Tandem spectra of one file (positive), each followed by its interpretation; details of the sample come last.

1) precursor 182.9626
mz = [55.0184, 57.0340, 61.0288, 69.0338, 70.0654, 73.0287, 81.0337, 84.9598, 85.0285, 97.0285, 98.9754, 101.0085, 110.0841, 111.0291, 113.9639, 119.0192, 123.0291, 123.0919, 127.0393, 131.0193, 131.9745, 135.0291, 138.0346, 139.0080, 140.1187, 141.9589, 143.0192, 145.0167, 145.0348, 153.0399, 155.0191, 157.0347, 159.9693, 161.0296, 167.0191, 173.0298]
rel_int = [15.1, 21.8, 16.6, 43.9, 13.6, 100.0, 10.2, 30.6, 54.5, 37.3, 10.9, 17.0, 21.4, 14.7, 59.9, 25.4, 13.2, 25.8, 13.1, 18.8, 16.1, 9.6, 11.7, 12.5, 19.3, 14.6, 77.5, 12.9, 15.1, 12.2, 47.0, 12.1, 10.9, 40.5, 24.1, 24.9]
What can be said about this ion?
Reads as inorganic or metal-containing ion. This scan alone may not settle the call. Estimated probability 0.73. RT = 14 s

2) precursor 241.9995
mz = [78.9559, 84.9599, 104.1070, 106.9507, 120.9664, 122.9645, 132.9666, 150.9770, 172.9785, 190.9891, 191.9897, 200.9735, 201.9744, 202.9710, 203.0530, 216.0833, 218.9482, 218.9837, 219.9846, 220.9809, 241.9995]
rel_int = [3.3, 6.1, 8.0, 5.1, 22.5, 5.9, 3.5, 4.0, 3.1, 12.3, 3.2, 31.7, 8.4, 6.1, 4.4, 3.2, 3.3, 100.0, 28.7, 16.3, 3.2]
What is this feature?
Reads as inorganic or metal-containing ion. Estimated probability 0.80. RT = 14 s

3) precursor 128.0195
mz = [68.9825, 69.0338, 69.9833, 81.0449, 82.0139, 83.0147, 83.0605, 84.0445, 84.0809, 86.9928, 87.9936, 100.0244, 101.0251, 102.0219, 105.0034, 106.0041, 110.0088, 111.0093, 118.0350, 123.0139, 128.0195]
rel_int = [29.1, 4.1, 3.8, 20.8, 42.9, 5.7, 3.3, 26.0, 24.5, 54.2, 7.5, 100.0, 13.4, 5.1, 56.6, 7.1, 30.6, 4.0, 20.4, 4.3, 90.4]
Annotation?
Probably not a sample metabolite as such: magnesium adduct ion, MgC3H6NO3+. Estimated probability 0.73. RT = 14 s

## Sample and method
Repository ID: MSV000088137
